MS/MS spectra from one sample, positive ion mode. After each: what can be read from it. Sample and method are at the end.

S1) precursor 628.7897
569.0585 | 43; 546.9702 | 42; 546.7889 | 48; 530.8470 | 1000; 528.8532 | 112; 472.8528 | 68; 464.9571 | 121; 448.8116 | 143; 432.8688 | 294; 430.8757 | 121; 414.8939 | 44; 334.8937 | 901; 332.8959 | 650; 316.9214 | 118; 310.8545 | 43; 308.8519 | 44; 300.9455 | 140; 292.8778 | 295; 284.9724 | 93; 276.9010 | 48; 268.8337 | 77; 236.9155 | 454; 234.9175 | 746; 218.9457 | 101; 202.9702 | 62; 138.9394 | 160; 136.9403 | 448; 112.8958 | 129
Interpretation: Reads as inorganic or metal-containing ion. (p = 0.80). tR 0.4 min.

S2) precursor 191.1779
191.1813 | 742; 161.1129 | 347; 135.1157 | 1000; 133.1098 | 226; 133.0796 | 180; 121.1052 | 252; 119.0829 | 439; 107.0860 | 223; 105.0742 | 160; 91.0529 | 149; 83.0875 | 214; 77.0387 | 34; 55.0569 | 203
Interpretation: Losses from the precursor: C4H8 to 135.1157. Low-mass fragments fit 107.0860 C8H11+. tR 0.9 min.

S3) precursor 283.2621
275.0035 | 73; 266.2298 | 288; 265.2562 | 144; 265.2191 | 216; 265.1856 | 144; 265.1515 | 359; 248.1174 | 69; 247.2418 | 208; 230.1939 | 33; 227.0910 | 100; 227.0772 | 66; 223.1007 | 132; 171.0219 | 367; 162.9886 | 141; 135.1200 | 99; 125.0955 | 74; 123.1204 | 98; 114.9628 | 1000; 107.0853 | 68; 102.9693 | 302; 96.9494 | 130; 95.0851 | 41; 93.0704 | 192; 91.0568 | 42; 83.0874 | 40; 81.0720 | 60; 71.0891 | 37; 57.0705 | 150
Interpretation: Losses from the precursor: 2 H2O to 247.2418. Low-mass fragments fit 57.0705 C4H9+. tR 1.1 min.

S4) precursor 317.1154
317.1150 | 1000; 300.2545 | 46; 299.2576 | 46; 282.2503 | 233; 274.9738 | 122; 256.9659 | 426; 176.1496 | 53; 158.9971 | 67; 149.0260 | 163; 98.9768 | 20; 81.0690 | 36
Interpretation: Best ion formula, uncertain: C16H22KO4+. This spectrum alone may not be enough to confirm it. tR 1.2 min.

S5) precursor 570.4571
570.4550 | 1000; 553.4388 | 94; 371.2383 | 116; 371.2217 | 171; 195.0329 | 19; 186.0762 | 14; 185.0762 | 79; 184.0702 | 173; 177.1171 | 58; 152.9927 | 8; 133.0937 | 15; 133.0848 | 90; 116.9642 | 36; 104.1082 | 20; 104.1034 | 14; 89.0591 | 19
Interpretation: Low-mass fragments fit 104.1082 C5H14NO+, 89.0591 C4H9O2+. tR 1.2 min.

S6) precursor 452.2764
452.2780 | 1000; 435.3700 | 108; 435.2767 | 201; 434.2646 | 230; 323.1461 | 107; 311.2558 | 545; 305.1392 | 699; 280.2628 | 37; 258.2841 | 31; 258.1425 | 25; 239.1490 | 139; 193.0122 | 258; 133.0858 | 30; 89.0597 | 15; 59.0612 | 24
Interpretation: Best ion formula, uncertain: C21H43NO7P+. This spectrum alone may not be enough to confirm it. tR 1.4 min.

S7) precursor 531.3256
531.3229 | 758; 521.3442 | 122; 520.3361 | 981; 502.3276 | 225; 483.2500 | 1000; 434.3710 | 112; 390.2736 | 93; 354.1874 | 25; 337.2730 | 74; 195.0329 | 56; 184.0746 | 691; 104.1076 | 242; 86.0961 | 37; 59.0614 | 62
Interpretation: Low-mass fragments fit 104.1076 C5H14NO+, 59.0614 C2H7N2+. Commonly read as 104.1076 (choline), though other structures fit. tR 1.4 min.

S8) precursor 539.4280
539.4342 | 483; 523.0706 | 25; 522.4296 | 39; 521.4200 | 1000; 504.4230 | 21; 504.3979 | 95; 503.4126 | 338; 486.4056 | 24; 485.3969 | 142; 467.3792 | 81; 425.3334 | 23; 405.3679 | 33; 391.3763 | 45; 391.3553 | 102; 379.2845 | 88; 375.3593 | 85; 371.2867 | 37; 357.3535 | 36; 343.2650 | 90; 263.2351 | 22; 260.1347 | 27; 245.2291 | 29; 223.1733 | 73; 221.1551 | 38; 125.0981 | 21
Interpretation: Losses from the precursor: H2O to 521.4200, 3 H2O to 485.3969. tR 1.6 min.

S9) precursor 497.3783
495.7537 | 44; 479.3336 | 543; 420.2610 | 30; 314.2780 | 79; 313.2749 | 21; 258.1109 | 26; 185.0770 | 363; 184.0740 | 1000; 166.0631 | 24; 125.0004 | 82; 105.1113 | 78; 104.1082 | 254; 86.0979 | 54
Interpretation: A weak lead: LPC O-17:0, C25H54NO6P, [M+H]+. What was isolated is the M+1 isotope of that ion. (p = 0.56). tR 1.7 min.

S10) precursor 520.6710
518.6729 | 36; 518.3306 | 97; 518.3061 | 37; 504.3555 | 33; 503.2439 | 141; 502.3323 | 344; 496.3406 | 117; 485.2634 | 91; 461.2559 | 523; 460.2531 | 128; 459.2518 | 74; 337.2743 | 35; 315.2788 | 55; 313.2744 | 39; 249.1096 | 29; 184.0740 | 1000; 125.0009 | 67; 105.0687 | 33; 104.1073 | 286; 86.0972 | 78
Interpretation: Low-mass fragments fit 104.1073 C5H14NO+, 86.0972 C5H12N+. Commonly read as 104.1073 (choline), though other structures fit. tR 1.8 min.

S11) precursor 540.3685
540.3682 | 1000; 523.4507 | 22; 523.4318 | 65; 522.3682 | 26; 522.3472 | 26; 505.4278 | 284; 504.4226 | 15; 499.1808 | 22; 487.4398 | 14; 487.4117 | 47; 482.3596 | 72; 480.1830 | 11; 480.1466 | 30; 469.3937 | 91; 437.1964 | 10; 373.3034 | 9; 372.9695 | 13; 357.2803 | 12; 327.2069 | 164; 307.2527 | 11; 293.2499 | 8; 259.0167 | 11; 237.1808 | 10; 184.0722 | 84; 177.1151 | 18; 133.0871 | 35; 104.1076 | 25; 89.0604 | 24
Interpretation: Best ion formula, uncertain: C33H50NO5+. This spectrum alone may not be enough to confirm it. tR 2.0 min.

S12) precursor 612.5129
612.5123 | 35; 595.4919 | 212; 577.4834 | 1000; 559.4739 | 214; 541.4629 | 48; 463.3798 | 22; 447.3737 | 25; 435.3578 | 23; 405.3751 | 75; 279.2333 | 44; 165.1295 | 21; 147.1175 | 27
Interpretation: Best ion formula, uncertain: C36H68NO6+. What was isolated is the M+2 isotope of that ion. tR 2.1 min.

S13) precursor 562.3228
562.3273 | 1000 "C26H54KNO7P+ precursor"; 560.5710 | 18; 560.5126 | 12; 545.4221 | 32; 545.3267 | 6; 544.4158 | 9; 527.4130 | 10; 503.2551 | 188 "C23H45KO7P+ (loss of C3H9N)"; 502.2694 | 30 "C23H46KNO6P+ (loss of C3H8O)"; 502.2376 | 17; 399.2898 | 10; 306.0153 | 15; 288.9817 | 6; 217.0252 | 9; 162.9570 | 38 "C2H5KO4P+"; 86.0977 | 9 "C5H12N+"
Interpretation: A weak lead: LPC 18:0, C26H54NO7P, [M+K]+. (p = 0.60). tR 2.3 min.

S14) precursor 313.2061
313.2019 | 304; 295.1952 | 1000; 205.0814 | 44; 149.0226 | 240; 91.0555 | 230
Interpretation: Losses from the precursor: H2O to 295.1952. Low-mass fragments fit 91.0555 C7H7+. Commonly read as 91.0555 (benzyl or tropylium), though other structures fit. Ranked ion formulas (unconfirmed): C15H29N4OS+ (score 0.12, explains 57%). tR 2.3 min.

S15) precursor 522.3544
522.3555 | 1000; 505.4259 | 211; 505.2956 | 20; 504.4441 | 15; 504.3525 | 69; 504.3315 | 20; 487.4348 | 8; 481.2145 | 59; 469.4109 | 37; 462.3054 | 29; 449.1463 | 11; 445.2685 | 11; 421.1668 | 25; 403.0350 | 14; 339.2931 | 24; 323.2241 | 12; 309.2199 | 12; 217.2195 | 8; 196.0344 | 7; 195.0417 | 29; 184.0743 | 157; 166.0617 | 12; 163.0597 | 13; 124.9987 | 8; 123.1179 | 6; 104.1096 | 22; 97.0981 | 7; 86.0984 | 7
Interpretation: Composition C26H53NO7P+; not identified further. tR 3.3 min.

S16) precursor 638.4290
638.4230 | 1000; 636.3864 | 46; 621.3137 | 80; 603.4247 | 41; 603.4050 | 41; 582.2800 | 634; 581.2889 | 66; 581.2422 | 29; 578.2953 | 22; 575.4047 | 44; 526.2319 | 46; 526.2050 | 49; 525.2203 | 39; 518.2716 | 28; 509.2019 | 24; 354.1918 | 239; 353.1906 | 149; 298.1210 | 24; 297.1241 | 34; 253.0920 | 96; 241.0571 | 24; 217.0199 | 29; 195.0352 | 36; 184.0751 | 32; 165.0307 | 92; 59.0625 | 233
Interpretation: Best ion formula, uncertain: C35H60NO9+. This scan alone may not settle the call. tR 3.5 min.

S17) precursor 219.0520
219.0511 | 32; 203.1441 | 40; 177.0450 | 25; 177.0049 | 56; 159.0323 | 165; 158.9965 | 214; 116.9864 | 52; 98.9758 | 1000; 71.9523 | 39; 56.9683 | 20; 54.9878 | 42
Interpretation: Reads as metal adduct ion. (p = 0.60). tR 3.6 min.

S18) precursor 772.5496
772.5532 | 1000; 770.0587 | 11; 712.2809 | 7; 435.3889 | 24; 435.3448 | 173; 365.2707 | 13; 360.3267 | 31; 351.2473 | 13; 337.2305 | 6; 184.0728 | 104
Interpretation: Best ion formula, uncertain: C42H79NO9P+. tR 4.6 min.

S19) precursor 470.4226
270.2432 | 1000 "C16H32NO2+"; 227.1998 | 107 "C14H27O2+"; 226.2112 | 139; 106.0827 | 26
Interpretation: Best ion formula, uncertain: C28H56NO4+. (p = 0.55). tR 4.8 min.
Candidates for C28H55NO4 [M+H]+, with the chance of each: 2-[dodecanoyl(2-hydroxyethyl)amino]ethyl dodecanoate, CCCCCCCCCCCC(=O)OCCN(CCO)C(=O)CCCCCCCCCCC 36% | other 64%

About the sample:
Species: Homo sapiens
Run details: clinical group: bipolar disorder (type I); method: positive mode QTOF; material: fasted plasma
Dataset: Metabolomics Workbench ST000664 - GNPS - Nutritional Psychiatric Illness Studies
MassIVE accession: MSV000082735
